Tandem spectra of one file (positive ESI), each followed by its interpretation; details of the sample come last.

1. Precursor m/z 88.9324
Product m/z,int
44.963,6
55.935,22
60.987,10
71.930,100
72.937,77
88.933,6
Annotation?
Likely inorganic or metal-containing ion. Confidence 0.80.

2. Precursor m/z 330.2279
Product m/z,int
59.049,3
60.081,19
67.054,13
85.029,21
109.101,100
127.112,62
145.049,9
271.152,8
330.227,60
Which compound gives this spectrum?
Ion C17H32NO5+, likely [M+H]+ of C17H31NO5; structure open. Confidence 0.90.
Assigned peaks: 330.227 precursor; 145.049 C6H9O4+ (C11H23NO lost); 127.112 C8H15O+; 109.101 C8H13+; 85.029 C4H5O2+; 67.054 C5H7+; 60.081 C3H10N+

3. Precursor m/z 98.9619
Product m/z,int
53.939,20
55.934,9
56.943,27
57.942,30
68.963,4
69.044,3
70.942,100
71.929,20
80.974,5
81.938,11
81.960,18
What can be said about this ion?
Likely inorganic or metal-containing ion. Confidence 0.80.

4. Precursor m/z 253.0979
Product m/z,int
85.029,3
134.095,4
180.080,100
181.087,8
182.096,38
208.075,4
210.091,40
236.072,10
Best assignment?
Tentatively Oxcarbazepine, NC(=O)N1c2ccccc2CC(=O)c2ccccc21 (C15H12N2O2, [M+H]+). Confidence 0.60.
Possible structures for C15H12N2O2 [M+H]+ (probability): Oxcarbazepine, NC(=O)N1c2ccccc2CC(=O)c2ccccc21 (0.60); Carbamazepine-10,11-epoxide, NC(=O)N1c2ccccc2C2OC2c2ccccc21 (0.19); other (0.21)
Assigned peaks: 210.091 C14H12NO+ (HNCO lost); 182.096 C13H12N+ (C2HNO2 lost); 180.080 C13H10N+ (C2H3NO2 lost)

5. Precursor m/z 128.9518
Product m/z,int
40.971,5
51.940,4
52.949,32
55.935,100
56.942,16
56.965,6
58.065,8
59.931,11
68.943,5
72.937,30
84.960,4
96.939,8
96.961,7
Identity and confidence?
Likely inorganic or metal-containing ion. Confidence 0.80.

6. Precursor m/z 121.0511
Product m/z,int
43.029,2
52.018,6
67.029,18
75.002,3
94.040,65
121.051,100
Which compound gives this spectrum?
Likely Purine, c1ncc2nc[nH]c2n1 (C5H4N4, [M+H]+). Confidence 0.86.
Possible structures for C5H4N4 [M+H]+ (probability): Purine, c1ncc2nc[nH]c2n1 (0.86); other (0.14)
Assigned peaks: 121.051 precursor; 94.040 C4H4N3+ (HCN lost); 67.029 C3H3N2+ (C2H2N2 lost); 52.018 C3H2N+ (C2H3N3 lost)

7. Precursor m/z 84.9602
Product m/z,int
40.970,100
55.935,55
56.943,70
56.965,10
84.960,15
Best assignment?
Likely inorganic or metal-containing ion. Confidence 0.80.

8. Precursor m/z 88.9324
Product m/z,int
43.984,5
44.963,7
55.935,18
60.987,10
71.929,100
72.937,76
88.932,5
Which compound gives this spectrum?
Likely inorganic or metal-containing ion. Confidence 0.80.

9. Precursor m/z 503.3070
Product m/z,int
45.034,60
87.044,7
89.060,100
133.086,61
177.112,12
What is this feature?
Likely undecaethylene glycol, OCCOCCOCCOCCOCCOCCOCCOCCOCCOCCOCCO (C22H46O12, [M+H]+). Confidence 0.79.
Possible structures for C22H46O12 [M+H]+ (probability): undecaethylene glycol, OCCOCCOCCOCCOCCOCCOCCOCCOCCOCCOCCO (0.79); other (0.21)
Assigned peaks: 177.112 C8H17O4+; 133.086 C6H13O3+; 89.060 C4H9O2+; 87.044 C4H7O2+; 45.034 C2H5O+

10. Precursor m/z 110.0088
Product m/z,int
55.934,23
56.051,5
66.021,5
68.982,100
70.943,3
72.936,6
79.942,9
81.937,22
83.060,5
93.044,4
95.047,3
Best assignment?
Likely inorganic or metal-containing ion. Confidence 0.80.

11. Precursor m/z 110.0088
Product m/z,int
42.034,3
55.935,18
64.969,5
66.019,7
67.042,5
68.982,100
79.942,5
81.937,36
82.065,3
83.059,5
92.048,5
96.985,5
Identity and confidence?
Likely inorganic or metal-containing ion. Confidence 0.80.

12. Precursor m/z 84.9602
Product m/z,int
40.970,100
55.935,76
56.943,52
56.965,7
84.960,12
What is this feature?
Likely inorganic or metal-containing ion. Confidence 0.80.

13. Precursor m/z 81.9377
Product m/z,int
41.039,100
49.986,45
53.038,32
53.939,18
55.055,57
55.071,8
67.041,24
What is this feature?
No annotation.

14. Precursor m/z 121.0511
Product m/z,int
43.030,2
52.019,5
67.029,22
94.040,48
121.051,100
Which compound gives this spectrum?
Likely Purine, c1ncc2nc[nH]c2n1 (C5H4N4, [M+H]+). Confidence 0.86.
Possible structures for C5H4N4 [M+H]+ (probability): Purine, c1ncc2nc[nH]c2n1 (0.86); other (0.14)
Assigned peaks: 121.051 precursor; 94.040 C4H4N3+ (HCN lost); 67.029 C3H3N2+ (C2H2N2 lost); 52.019 C3H2N+ (C2H3N3 lost)

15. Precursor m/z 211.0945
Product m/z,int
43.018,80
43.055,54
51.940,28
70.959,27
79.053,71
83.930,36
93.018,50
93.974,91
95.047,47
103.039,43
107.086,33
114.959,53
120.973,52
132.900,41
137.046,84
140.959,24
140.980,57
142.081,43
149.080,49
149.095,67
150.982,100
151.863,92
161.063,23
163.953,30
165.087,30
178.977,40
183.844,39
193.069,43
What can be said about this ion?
Mass differences fit C5H8O4 to 79.053. Low-mass fragments fit 43.018 C2H3O+.

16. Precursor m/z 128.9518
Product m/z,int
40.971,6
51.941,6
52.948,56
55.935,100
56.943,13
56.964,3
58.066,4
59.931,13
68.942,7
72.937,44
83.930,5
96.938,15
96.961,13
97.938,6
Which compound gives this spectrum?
Likely inorganic or metal-containing ion. Confidence 0.80.

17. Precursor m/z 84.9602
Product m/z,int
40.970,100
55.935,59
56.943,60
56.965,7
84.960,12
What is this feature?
Likely inorganic or metal-containing ion. Confidence 0.80.

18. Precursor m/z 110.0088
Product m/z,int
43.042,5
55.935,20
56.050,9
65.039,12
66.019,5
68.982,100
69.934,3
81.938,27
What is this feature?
Likely inorganic or metal-containing ion. Confidence 0.80.

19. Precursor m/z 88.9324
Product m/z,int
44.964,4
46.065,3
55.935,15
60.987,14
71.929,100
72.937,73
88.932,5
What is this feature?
Likely inorganic or metal-containing ion. Confidence 0.80.

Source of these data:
Sample origin: Homo sapiens
Instrument: 6545 Q-TOF LC/MS
Sample metadata: dose: 40 uL injection
Title: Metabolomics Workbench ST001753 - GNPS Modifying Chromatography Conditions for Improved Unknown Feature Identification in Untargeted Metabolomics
Tags: GNPS
